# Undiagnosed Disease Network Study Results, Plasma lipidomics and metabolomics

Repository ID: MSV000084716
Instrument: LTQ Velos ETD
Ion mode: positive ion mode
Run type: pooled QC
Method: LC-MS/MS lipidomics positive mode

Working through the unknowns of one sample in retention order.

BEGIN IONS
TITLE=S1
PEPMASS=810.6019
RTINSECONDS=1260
750.5227 100 C43H75O8P+•
751.5192 49
184.0462 25
626.5077 11 C44H66O2+•
749.4932 8
627.6016 4
END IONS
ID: Best ion formula, uncertain: C46H85NO8P+. This scan alone may not settle the call.

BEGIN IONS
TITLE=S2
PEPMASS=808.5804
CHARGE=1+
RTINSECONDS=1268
625.5166 100
146.9819 93 C2H5NaO4P+
603.5349 49
749.5095 28 C41H75NaO8P+ (loss of C3H9N)
184.0735 18
808.5841 11 C44H84NNaO8P+ (precursor)
465.2379 6 C23H39NaO6P+
END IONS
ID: C44H84NNaO8P+; most likely C44H84NO8P as [M+Na]+. No structure assigned.

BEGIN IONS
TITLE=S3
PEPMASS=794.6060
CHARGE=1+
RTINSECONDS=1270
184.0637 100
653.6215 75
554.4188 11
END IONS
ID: Best ion formula, uncertain: C46H85NO7P+. This scan alone may not settle the call.

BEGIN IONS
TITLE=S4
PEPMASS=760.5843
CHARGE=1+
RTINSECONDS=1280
184.0492 100
636.6113 13
635.6082 13
717.5419 6 C40H78O8P+ (loss of C2H5N)
185.0125 4
614.6362 3
END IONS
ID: Best ion formula, uncertain: C42H83NO8P+.

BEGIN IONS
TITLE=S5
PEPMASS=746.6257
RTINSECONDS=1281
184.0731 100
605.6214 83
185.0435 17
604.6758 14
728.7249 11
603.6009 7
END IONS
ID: Best ion formula, uncertain: C42H86N2O6P+. The selected precursor is its M+1 isotope peak.

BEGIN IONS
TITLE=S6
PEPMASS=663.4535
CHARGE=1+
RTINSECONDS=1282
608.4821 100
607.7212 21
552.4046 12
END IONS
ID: The ion is C42H64O4P+. This scan alone may not settle the call.

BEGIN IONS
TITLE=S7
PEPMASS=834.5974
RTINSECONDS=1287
651.5328 100
775.5256 46 C43H77NaO8P+ (loss of C3H9N)
146.9821 45 C2H5NaO4P+
629.5513 26
834.6004 24 C46H86NNaO8P+ (precursor)
491.2538 4
END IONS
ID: Best ion formula, uncertain: C46H86NNaO8P+.

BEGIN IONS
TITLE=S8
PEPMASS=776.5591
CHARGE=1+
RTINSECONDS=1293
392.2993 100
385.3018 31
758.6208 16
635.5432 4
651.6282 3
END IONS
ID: Best ion formula, uncertain: C45H79NO7P+. This scan alone may not settle the call.
